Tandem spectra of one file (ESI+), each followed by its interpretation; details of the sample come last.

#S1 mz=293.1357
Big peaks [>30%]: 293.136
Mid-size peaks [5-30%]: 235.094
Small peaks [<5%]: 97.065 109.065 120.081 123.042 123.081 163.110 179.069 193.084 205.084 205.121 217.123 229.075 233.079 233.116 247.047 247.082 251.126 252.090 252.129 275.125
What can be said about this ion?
Tentative composition C14H22NaO5+. Retention 310 s.
Peak assignments: 293.136: C14H22NaO5+ (precursor); 275.125: C14H20NaO4+ loss of H2O; 251.126: C12H20NaO4+ loss of C2H2O; 235.094: C11H16NaO4+ loss of C3H6O; 233.116: C12H18NaO3+ loss of C2H4O2; 233.079: C11H14NaO4+ loss of C3H8O; 217.123: C14H17O2+ loss of H5NaO3; 205.121: C11H18NaO2+ loss of C3H4O3; 205.084: C10H14NaO3+ loss of C4H8O2; 193.084: C9H14NaO3+ loss of C5H8O2; 179.069: C8H12NaO3+ loss of C6H10O2; 163.110: C9H16NaO+ loss of C5H6O4; 123.042: C5H8NaO2+ loss of C9H14O3; 109.065: C7H9O+ loss of C7H13NaO4; 97.065: C6H9O+ loss of C8H13NaO4

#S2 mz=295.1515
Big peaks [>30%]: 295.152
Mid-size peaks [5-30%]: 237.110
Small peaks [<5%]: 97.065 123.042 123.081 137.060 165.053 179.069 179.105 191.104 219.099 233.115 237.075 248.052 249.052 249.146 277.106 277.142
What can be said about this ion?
Tentative composition C14H24NaO5+. Retention 267 s.
Peak assignments: 295.152: C14H24NaO5+ (precursor); 277.142: C14H22NaO4+ loss of H2O; 237.110: C11H18NaO4+ loss of C3H6O; 237.075: C10H14NaO5+ loss of C4H10; 219.099: C11H16NaO3+ loss of C3H8O2; 191.104: C10H16NaO2+ loss of C4H8O3; 179.069: C8H12NaO3+ loss of C6H12O2; 123.042: C5H8NaO2+ loss of C9H16O3

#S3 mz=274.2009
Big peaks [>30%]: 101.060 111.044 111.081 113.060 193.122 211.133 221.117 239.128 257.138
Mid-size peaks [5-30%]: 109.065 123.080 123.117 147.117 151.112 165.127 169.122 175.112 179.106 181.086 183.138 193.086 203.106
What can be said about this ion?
Ion C14H28NO4+, likely [M+NH4]+ of C14H24O4; structure open. Retention 304 s.
Peak assignments: 211.133: C12H19O3+ loss of C2H9NO; 193.122: C12H17O2+ loss of C2H11NO2; 183.138: C11H19O2+ loss of C3H9NO2; 179.106: C11H15O2+ loss of C3H13NO2; 175.112: C12H15O+ loss of C2H13NO3; 169.122: C10H17O2+ loss of C4H11NO2; 165.127: C11H17O+ loss of C3H11NO3; 147.117: C11H15+ loss of C3H13NO4; 123.117: C9H15+ loss of C5H13NO4; 113.060: C6H9O2+ loss of C8H19NO2; 111.081: C7H11O+ loss of C7H17NO3; 111.044: C6H7O2+ loss of C8H21NO2; 109.065: C7H9O+ loss of C7H19NO3; 101.060: C5H9O2+ loss of C9H19NO2

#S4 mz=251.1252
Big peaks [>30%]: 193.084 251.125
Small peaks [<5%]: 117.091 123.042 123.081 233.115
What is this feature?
Ion C12H20NaO4+, likely [M+Na]+ of C12H20O4; structure open. Retention 283 s.
Peak assignments: 251.125: C12H20NaO4+ (precursor); 233.115: C12H18NaO3+ loss of H2O; 193.084: C9H14NaO3+ loss of C3H6O; 117.091: C6H13O2+ loss of C6H7NaO2

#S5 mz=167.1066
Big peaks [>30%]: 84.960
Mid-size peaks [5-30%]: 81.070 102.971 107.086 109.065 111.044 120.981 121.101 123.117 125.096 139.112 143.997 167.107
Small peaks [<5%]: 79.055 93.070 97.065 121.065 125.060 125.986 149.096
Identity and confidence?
Composition C10H15O2+; not identified further. Much of the strong signal is not assigned to this ion. Retention 245 s.

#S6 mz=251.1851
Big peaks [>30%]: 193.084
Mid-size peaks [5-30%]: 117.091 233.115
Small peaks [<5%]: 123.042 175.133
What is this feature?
Ion C12H27O5+, likely [M+H]+ of C12H26O5; structure open. Retention 271 s.

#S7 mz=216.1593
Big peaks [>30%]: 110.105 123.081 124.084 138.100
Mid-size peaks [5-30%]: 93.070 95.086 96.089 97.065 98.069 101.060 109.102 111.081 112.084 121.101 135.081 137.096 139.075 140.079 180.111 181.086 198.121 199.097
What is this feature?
Ion C11H22NO3+, likely [M+NH4]+ of C11H18O3; structure open. Much of the strong signal is not assigned to this ion. Retention 237 s.

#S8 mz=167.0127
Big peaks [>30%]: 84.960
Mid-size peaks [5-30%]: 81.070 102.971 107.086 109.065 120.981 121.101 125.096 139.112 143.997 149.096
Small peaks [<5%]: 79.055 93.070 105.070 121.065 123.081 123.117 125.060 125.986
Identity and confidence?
Reads as calcium adduct ion (CaC5H7N2O2+). Retention 290 s.

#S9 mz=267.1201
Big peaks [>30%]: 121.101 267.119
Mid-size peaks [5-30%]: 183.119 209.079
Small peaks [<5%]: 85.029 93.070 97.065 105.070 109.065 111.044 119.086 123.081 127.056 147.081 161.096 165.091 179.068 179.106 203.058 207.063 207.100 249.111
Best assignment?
Ranked ion formulas (unconfirmed): C12H20NaO5+ (score 0.11, explains 77%). Retention 253 s.

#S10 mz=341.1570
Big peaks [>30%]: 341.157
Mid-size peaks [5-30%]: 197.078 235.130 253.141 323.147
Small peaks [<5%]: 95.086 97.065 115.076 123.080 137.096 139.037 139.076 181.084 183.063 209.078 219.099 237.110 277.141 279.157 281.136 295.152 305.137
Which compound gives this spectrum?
Tentative composition C15H26NaO7+. Retention 268 s.
Peak assignments: 341.157: C15H26NaO7+ (precursor); 323.147: C15H24NaO6+ loss of H2O; 295.152: C14H24NaO5+ loss of CH2O2; 253.141: C12H22NaO4+ loss of C3H4O3; 237.110: C11H18NaO4+ loss of C4H8O3; 235.130: C12H20NaO3+ loss of C3H6O4; 219.099: C11H16NaO3+ loss of C4H10O4; 209.078: C9H14NaO4+ loss of C6H12O3; 197.078: C8H14NaO4+ loss of C7H12O3; 183.063: C7H12NaO4+ loss of C8H14O3; 139.037: C5H8NaO3+; 97.065: C6H9O+

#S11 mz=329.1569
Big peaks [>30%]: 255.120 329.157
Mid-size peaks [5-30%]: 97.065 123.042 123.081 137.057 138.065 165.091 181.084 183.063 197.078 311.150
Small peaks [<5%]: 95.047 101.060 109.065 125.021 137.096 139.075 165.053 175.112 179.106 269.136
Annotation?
Ion C14H26NaO7+, likely [M+Na]+ of C14H26O7; structure open. Retention 290 s.
Peak assignments: 329.157: C14H26NaO7+ (precursor); 197.078: C8H14NaO4+ loss of C6H12O3; 183.063: C7H12NaO4+ loss of C7H14O3; 181.084: C8H14NaO3+ loss of C6H12O4; 179.106: C9H16NaO2+ loss of C5H10O5; 175.112: C12H15O+ loss of C2H11NaO6; 165.091: C10H13O2+ loss of C4H13NaO5; 165.053: C7H10NaO3+ loss of C7H16O4; 139.075: C8H11O2+ loss of C6H15NaO5; 137.057: C6H10NaO2+ loss of C8H16O5; 125.021: C4H6NaO3+; 123.042: C5H8NaO2+; 109.065: C7H9O+; 101.060: C5H9O2+; 97.065: C6H9O+; 95.047: C4H8NaO+

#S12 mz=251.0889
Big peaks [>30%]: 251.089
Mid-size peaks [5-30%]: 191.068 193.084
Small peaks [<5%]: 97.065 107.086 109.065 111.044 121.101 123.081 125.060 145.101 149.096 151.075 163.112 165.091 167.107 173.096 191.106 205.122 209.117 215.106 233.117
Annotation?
Ion C11H16NaO5+, likely [M+Na]+ of C11H16O5; structure open. Retention 296 s.
Peak assignments: 251.089: C11H16NaO5+ (precursor); 193.084: C9H14NaO3+ loss of C2H2O2; 191.068: C9H12NaO3+ loss of C2H4O2; 167.107: C10H15O2+ loss of CHNaO3; 165.091: C10H13O2+ loss of CH3NaO3; 151.075: C9H11O2+ loss of C2H5NaO3; 149.096: C10H13O+ loss of CH3NaO4; 125.060: C7H9O2+ loss of C4H7NaO3; 111.044: C6H7O2+ loss of C5H9NaO3; 109.065: C7H9O+ loss of C4H7NaO4; 107.086: C8H11+ loss of C3H5NaO5; 97.065: C6H9O+ loss of C5H7NaO4

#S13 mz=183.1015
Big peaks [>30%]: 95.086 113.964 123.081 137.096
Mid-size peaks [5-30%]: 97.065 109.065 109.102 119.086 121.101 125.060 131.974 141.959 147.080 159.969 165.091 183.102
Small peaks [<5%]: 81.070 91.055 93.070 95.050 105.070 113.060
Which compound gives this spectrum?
Ion C10H15O3+, likely [M+H]+ of C10H14O3; structure open. Retention 225 s.
Peak assignments: 183.102: C10H15O3+ (precursor); 165.091: C10H13O2+ loss of H2O; 147.080: C10H11O+ loss of 2 H2O; 125.060: C7H9O2+ loss of C3H6O; 119.086: C9H11+ loss of CH2O2 + H2O; 113.060: C6H9O2+ loss of C4H6O; 109.102: C8H13+ loss of C2H2O3; 109.065: C7H9O+ loss of C3H6O2; 97.065: C6H9O+ loss of C4H6O2; 95.086: C7H11+ loss of C3H4O3; 93.070: C7H9+ loss of C3H6O3

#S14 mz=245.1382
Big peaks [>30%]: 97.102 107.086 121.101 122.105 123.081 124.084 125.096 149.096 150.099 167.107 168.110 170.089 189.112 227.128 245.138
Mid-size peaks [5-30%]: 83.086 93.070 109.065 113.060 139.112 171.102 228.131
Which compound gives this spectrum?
Ion C12H21O5+, likely [M+H]+ of C12H20O5; structure open. Retention 293 s.
Peak assignments: 245.138: C12H21O5+ (precursor); 227.128: C12H19O4+ loss of H2O; 189.112: C9H17O4+ loss of C3H4O; 171.102: C9H15O3+ loss of C3H6O2; 167.107: C10H15O2+ loss of C2H6O3; 149.096: C10H13O+ loss of C2H8O4; 139.112: C9H15O+ loss of C3H6O4; 125.096: C8H13O+ loss of C4H8O4; 113.060: C6H9O2+ loss of C6H12O3; 109.065: C7H9O+ loss of C5H12O4; 107.086: C8H11+ loss of C4H10O5; 97.102: C7H13+ loss of C5H8O5; 93.070: C7H9+ loss of C5H12O5; 83.086: C6H11+ loss of C6H10O5

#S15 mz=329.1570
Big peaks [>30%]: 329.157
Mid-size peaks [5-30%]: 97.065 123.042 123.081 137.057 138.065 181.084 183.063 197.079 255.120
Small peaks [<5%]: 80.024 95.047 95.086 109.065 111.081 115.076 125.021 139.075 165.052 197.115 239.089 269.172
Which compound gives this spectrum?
Ion C14H26NaO7+, likely [M+Na]+ of C14H26O7; structure open. Retention 314 s.
Peak assignments: 329.157: C14H26NaO7+ (precursor); 255.120: C11H20NaO5+ loss of C3H6O2; 197.115: C9H18NaO3+ loss of C5H8O4; 197.079: C8H14NaO4+ loss of C6H12O3; 183.063: C7H12NaO4+ loss of C7H14O3; 181.084: C8H14NaO3+ loss of C6H12O4; 165.052: C7H10NaO3+ loss of C7H16O4; 139.075: C8H11O2+ loss of C6H15NaO5; 137.057: C6H10NaO2+ loss of C8H16O5; 125.021: C4H6NaO3+; 123.042: C5H8NaO2+; 115.076: C6H11O2+; 111.081: C7H11O+; 109.065: C7H9O+; 97.065: C6H9O+; 95.086: C7H11+; 95.047: C4H8NaO+

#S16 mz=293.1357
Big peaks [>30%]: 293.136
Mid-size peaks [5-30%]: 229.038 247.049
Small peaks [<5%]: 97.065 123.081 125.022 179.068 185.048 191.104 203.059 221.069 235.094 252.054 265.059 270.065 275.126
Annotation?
Composition C14H22NaO5+; not identified further. A better scan would help confirm this. Retention 279 s.

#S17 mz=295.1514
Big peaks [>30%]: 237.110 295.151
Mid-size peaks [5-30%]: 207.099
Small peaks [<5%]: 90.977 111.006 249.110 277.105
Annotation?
Tentative composition C14H24NaO5+. Retention 235 s.
Peak assignments: 295.151: C14H24NaO5+ (precursor); 249.110: C12H18NaO4+ loss of C2H6O; 237.110: C11H18NaO4+ loss of C3H6O; 207.099: C10H16NaO3+ loss of C4H8O2

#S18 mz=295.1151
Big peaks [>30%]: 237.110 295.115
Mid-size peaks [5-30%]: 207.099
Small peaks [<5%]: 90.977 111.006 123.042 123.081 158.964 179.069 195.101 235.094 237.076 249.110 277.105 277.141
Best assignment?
Ion C13H20NaO6+, likely [M+Na]+ of C13H20O6; structure open. Retention 239 s.
Peak assignments: 295.115: C13H20NaO6+ (precursor); 277.105: C13H18NaO5+ loss of H2O; 249.110: C12H18NaO4+ loss of CH2O2; 237.110: C11H18NaO4+ loss of C2H2O2; 207.099: C10H16NaO3+ loss of C3H4O3

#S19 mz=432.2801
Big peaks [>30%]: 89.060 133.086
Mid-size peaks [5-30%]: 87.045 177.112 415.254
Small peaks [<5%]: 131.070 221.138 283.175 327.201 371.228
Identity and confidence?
[M+NH4]+ of C18H38O10; best candidate, uncertain: Nonaethylene glycol, OCCOCCOCCOCCOCCOCCOCCOCCOCCO. Class: Organooxygen compounds. Retention 227 s.
Chance of each structure for C18H38O10 [M+NH4]+: Nonaethylene glycol, OCCOCCOCCOCCOCCOCCOCCOCCOCCO 56%; something else 44%
Peak assignments: 177.112: C8H17O4+; 133.086: C6H13O3+; 89.060: C4H9O2+; 87.045: C4H7O2+

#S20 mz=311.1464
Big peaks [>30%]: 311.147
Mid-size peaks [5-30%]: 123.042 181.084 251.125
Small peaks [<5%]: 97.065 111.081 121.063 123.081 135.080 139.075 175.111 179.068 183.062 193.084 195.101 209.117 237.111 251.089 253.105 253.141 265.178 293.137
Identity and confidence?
Ion C14H24NaO6+, likely [M+Na]+ of C14H24O6; structure open. Retention 289 s.
Peak assignments: 311.147: C14H24NaO6+ (precursor); 293.137: C14H22NaO5+ loss of H2O; 253.141: C12H22NaO4+ loss of C2H2O2; 253.105: C11H18NaO5+ loss of C3H6O; 251.125: C12H20NaO4+ loss of C2H4O2; 251.089: C11H16NaO5+ loss of C3H8O; 237.111: C11H18NaO4+ loss of C3H6O2; 209.117: C12H17O3+ loss of C2H7NaO3; 195.101: C9H16NaO3+ loss of C5H8O3; 193.084: C9H14NaO3+ loss of C5H10O3; 181.084: C8H14NaO3+ loss of C6H10O3; 179.068: C8H12NaO3+ loss of C6H12O3; 175.111: C12H15O+ loss of C2H9NaO5; 139.075: C8H11O2+ loss of C6H13NaO4; 135.080: C9H11O+ loss of C5H13NaO5; 123.042: C5H8NaO2+ loss of C9H16O4; 121.063: C6H10NaO+ loss of C8H14O5; 111.081: C7H11O+; 97.065: C6H9O+

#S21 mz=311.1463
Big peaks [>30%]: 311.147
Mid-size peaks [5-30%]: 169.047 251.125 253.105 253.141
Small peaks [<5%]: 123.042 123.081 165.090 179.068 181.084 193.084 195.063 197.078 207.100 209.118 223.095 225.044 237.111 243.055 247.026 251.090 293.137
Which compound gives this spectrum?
Ion C14H24NaO6+, likely [M+Na]+ of C14H24O6; structure open. Retention 254 s.
Peak assignments: 311.147: C14H24NaO6+ (precursor); 293.137: C14H22NaO5+ loss of H2O; 253.141: C12H22NaO4+ loss of C2H2O2; 253.105: C11H18NaO5+ loss of C3H6O; 251.125: C12H20NaO4+ loss of C2H4O2; 251.090: C11H16NaO5+ loss of C3H8O; 237.111: C11H18NaO4+ loss of C3H6O2; 223.095: C10H16NaO4+ loss of C4H8O2; 209.118: C12H17O3+ loss of C2H7NaO3; 207.100: C10H16NaO3+ loss of C4H8O3; 197.078: C8H14NaO4+ loss of C6H10O2; 195.063: C8H12NaO4+ loss of C6H12O2; 193.084: C9H14NaO3+ loss of C5H10O3; 181.084: C8H14NaO3+ loss of C6H10O3; 179.068: C8H12NaO3+ loss of C6H12O3; 169.047: C6H10NaO4+ loss of C8H14O2; 165.090: C8H14NaO2+ loss of C6H10O4; 123.042: C5H8NaO2+ loss of C9H16O4

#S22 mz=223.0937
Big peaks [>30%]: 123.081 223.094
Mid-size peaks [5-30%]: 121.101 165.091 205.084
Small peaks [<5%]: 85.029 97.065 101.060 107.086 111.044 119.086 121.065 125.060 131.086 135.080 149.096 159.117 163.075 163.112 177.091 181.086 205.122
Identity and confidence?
Ion C10H16NaO4+, likely [M+Na]+ of C10H16O4; structure open. Another ion of the same compound would help confirm this. Retention 231 s.
Peak assignments: 223.094: C10H16NaO4+ (precursor); 205.084: C10H14NaO3+ loss of H2O; 181.086: C10H13O3+ loss of H3NaO; 165.091: C10H13O2+ loss of H3NaO2; 163.075: C10H11O2+ loss of H5NaO2; 149.096: C10H13O+ loss of H3NaO3; 135.080: C9H11O+ loss of CH5NaO3; 131.086: C10H11+ loss of H5NaO4; 125.060: C7H9O2+ loss of C3H7NaO2; 121.065: C8H9O+ loss of C2H7NaO3; 119.086: C9H11+ loss of CH5NaO4; 111.044: C6H7O2+ loss of C4H9NaO2; 107.086: C8H11+ loss of C2H5NaO4; 101.060: C5H9O2+ loss of C5H7NaO2; 97.065: C6H9O+ loss of C4H7NaO3; 85.029: C4H5O2+ loss of C6H11NaO2

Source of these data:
Acquired on: Q Exactive
Sample: run type: blank; method: positive mode
Title: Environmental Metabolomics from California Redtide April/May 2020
